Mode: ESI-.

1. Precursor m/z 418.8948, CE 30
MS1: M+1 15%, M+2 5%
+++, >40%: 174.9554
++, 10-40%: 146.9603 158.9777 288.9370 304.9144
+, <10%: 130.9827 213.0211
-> Reads as inorganic or metal-containing ion. Retention 10.1 min.

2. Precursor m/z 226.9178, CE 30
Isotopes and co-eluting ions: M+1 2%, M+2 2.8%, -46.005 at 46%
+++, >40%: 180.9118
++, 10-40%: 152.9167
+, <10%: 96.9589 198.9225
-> Reads as inorganic or metal-containing ion. Retention 10.2 min.

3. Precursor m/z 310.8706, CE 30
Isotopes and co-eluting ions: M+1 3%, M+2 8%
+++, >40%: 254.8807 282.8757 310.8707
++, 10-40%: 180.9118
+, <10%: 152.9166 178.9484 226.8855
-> Reads as inorganic or metal-containing ion. Retention 10.2 min.

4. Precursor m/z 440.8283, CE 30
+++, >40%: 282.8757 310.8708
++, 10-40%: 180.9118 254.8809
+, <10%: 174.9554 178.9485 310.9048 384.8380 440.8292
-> Reads as inorganic or metal-containing ion. Retention 10.2 min.

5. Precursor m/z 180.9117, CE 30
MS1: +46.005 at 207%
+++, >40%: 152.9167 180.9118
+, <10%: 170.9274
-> Reads as inorganic or metal-containing ion. Retention 10.2 min.

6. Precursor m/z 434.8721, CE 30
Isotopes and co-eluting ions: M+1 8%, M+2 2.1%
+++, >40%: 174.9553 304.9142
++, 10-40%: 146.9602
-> Reads as inorganic or metal-containing ion. Retention 10.2 min.

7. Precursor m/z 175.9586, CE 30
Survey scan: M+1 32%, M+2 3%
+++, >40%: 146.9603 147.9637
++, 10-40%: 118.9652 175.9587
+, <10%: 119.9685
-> Reads as inorganic or metal-containing ion. Retention 10.2 min.

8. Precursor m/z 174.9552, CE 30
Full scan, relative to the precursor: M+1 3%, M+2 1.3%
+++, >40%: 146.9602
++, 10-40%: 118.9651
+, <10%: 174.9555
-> Reads as inorganic or metal-containing ion. A better scan would help confirm this. Retention 10.2 min.

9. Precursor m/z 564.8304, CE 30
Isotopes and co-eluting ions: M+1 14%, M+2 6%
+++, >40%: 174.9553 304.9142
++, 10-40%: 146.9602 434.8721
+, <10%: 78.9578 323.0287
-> Reads as inorganic or metal-containing ion. Retention 10.2 min.

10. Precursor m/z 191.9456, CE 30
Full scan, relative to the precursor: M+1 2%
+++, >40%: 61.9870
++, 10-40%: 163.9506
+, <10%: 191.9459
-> Reads as inorganic or metal-containing ion. Retention 10.2 min.

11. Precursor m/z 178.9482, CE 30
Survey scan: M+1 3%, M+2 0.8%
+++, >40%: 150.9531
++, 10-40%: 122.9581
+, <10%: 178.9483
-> Reads as inorganic or metal-containing ion. A better scan would help confirm this. Retention 10.2 min.

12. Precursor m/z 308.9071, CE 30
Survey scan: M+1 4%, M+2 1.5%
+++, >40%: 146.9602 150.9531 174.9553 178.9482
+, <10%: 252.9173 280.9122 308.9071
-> Reads as inorganic or metal-containing ion. Retention 10.2 min.

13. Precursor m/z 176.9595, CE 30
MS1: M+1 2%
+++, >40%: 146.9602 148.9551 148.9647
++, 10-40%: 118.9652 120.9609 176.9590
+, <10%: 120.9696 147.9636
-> Reads as inorganic or metal-containing ion. Retention 10.2 min.

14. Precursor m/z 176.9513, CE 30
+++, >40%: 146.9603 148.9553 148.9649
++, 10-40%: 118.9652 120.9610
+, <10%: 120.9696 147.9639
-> Reads as inorganic or metal-containing ion. The spectrum may be mixed. Retention 10.2 min.

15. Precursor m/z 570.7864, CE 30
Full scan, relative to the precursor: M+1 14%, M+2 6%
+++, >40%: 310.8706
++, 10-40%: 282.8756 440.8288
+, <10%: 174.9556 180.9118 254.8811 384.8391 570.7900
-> Reads as inorganic or metal-containing ion. Retention 10.2 min.

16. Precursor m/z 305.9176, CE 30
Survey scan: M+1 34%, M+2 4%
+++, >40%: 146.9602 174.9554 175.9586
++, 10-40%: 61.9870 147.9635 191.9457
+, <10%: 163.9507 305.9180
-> Reads as inorganic or metal-containing ion. Retention 10.3 min.

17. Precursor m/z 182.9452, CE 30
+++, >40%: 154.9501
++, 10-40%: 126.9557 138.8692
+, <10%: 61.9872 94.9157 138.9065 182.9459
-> Reads as inorganic or metal-containing ion. Retention 10.3 min.

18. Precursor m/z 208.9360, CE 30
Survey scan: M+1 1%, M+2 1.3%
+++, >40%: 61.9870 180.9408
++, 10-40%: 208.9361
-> Reads as inorganic or metal-containing ion. Retention 10.4 min.

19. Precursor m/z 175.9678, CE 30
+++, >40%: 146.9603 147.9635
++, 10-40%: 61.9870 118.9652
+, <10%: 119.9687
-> Reads as inorganic or metal-containing ion. The spectrum may be mixed. Retention 10.4 min.

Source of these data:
Species: Arabidopsis thaliana
Acquired on: Thermo Q Exactive HF hybrid Orbitrap
Method: HILIC amide, negative mode
Material: plant tissue
Study: Arabidopsis Nit1 knockout metabolomics
